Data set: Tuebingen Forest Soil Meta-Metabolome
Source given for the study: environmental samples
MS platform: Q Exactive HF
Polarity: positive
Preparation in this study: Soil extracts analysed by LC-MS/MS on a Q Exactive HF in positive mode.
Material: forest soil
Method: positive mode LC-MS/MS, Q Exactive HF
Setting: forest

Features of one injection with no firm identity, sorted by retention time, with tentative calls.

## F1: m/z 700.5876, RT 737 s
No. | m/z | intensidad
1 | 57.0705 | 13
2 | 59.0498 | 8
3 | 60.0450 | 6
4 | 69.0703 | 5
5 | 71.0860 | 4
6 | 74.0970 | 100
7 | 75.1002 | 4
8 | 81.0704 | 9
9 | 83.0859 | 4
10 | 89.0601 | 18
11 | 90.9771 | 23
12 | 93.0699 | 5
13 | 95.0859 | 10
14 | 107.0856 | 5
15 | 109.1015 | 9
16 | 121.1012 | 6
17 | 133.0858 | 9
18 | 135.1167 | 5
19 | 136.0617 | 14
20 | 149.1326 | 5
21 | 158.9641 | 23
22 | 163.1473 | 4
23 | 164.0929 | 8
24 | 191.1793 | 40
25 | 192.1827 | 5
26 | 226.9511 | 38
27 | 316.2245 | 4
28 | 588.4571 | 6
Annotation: Low-mass fragments fit 164.0929 C7H10N5+, 136.0617 C5H6N5+, 109.1015 C8H13+, 107.0856 C8H11+, 95.0859 C7H11+, 89.0601 C4H9O2+, 81.0704 C6H9+, 74.0970 C4H12N+, 69.0703 C5H9+. Possible markers: 89.0601 (polyethylene glycol unit).

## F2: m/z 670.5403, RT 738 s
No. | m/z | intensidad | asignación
1 | 57.0705 | 14 | C4H9+
2 | 60.0451 | 8 | 
3 | 69.0704 | 5 | C5H9+
4 | 74.0970 | 100 | 
5 | 81.0705 | 9 | C6H9+
6 | 89.0602 | 13 | 
7 | 95.0859 | 16 | C7H11+
8 | 107.0859 | 8 | C8H11+
9 | 109.1014 | 10 | C8H13+
10 | 121.1013 | 8 | 
11 | 133.0859 | 7 | 
12 | 133.1011 | 5 | 
13 | 135.1168 | 8 | 
14 | 136.0619 | 10 | 
15 | 137.1323 | 4 | C10H17+
16 | 149.1329 | 7 | C11H17+
17 | 177.1644 | 6 | C13H21+
18 | 191.1793 | 74 | C14H23+
19 | 192.1828 | 11 | 
Annotation: Ion formula probably C42H72NO5+. (p = 0.61)

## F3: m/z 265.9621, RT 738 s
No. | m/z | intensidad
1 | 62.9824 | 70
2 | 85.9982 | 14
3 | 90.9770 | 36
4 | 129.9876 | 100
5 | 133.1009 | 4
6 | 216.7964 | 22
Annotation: Reads as inorganic or metal-containing ion. (p = 0.80)

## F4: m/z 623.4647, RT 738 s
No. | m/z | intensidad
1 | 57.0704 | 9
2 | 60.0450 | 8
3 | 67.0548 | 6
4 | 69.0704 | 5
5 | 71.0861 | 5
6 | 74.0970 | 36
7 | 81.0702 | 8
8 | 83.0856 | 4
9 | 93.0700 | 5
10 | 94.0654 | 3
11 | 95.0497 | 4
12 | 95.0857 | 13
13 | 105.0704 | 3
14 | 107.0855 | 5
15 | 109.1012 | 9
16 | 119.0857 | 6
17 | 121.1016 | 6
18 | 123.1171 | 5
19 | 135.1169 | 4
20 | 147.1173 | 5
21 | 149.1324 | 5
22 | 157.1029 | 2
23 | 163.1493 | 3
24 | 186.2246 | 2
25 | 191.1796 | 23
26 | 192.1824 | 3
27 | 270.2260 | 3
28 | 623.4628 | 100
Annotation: Low-mass fragments fit 149.1324 C11H17+, 119.0857 C9H11+, 109.1012 C8H13+, 107.0855 C8H11+, 105.0704 C8H9+, 95.0857 C7H11+, 95.0497 C6H7O+, 94.0654 C6H8N+, 93.0700 C7H9+, 83.0856 C6H11+, 81.0702 C6H9+, 71.0861 C5H11+, 69.0704 C5H9+, 60.0450 C2H6NO+, 57.0704 C4H9+.

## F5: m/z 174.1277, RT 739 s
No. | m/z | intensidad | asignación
1 | 57.0340 | 3 | 
2 | 73.0288 | 4 | 
3 | 93.0701 | 2 | C7H9+ (C5H7N lost)
4 | 102.0911 | 2 | 
5 | 104.0713 | 2 | 
6 | 118.0654 | 9 | C8H8N+ (C4H8 lost)
7 | 121.1013 | 2 | 
8 | 130.0863 | 2 | 
9 | 132.0809 | 23 | C9H10N+ (C3H6 lost)
10 | 139.1810 | 2 | 
11 | 144.0806 | 3 | C10H10N+ (C2H6 lost)
12 | 145.0887 | 5 | 
13 | 146.0957 | 2 | C10H12N+ (C2H4 lost)
14 | 148.0968 | 5 | 
15 | 158.0961 | 3 | C11H12N+ (CH4 lost)
16 | 159.1041 | 8 | C11H13N+•
17 | 174.1277 | 100 | precursor
Annotation: [M+H]+ of C12H15N, probably 2,2,4-Trimethyl-1,2-dihydroquinoline, CC1=CC(C)(C)Nc2ccccc21. Likely class: Quinolines and derivatives. (p = 0.73).
Ranked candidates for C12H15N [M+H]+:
0.73 2,2,4-Trimethyl-1,2-dihydroquinoline, CC1=CC(C)(C)Nc2ccccc21
0.27 none of these

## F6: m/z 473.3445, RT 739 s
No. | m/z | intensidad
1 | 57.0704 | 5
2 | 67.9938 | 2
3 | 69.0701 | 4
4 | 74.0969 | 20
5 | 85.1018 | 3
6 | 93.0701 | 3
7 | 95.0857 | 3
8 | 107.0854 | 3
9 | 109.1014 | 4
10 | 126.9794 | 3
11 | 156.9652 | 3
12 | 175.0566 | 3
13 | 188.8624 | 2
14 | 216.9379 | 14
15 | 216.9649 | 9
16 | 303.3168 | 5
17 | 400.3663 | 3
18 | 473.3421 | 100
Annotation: Low-mass fragments fit 109.1014 C8H13+, 107.0854 C8H11+, 95.0857 C7H11+, 93.0701 C7H9+, 85.1018 C6H13+, 74.0969 C4H12N+, 69.0701 C5H9+, 57.0704 C4H9+.

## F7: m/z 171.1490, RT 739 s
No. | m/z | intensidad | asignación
1 | 55.0549 | 11 | C4H7+
2 | 57.0341 | 7 | C3H5O+
3 | 57.0704 | 10 | C4H9+
4 | 72.0450 | 89 | C3H6NO+ (C6H13N lost)
5 | 73.0289 | 9 | 
6 | 83.0859 | 21 | C6H11+ (C3H8N2O lost)
7 | 89.0714 | 100 | C3H9N2O+ (C6H10 lost)
8 | 102.0916 | 7 | C5H12NO+ (C4H7N lost)
9 | 118.0652 | 26 | 
10 | 129.0696 | 6 | 
11 | 131.0853 | 17 | 
12 | 132.0808 | 78 | 
13 | 144.0807 | 12 | 
14 | 145.0884 | 14 | 
15 | 145.1006 | 6 | 
16 | 146.0820 | 7 | 
17 | 158.0957 | 8 | 
18 | 159.1040 | 22 | 
19 | 171.1494 | 77 | precursor
Annotation: Likely formula C9H18N2O ([M+H]+, ion C9H19N2O+). (p = 0.81).
Ranked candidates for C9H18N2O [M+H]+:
0.16 3-Cyclohexyl-1,1-dimethylurea, CN(C)C(=O)NC1CCCCC1
0.84 none of these

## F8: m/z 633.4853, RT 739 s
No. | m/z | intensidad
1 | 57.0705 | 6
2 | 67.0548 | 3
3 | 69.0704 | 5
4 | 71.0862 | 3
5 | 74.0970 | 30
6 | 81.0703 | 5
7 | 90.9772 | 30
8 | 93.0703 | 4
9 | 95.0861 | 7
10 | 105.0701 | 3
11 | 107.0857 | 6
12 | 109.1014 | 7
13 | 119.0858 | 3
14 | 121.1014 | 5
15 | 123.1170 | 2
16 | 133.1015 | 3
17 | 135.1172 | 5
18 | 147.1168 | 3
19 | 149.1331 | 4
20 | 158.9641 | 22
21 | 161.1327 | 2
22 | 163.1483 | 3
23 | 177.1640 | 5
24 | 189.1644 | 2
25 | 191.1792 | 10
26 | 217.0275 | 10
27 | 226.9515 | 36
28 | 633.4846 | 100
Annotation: The ion is C40H66NaO4+. Another ion of the same compound would help confirm this. Some main peaks are unassigned, so the spectrum may be mixed.
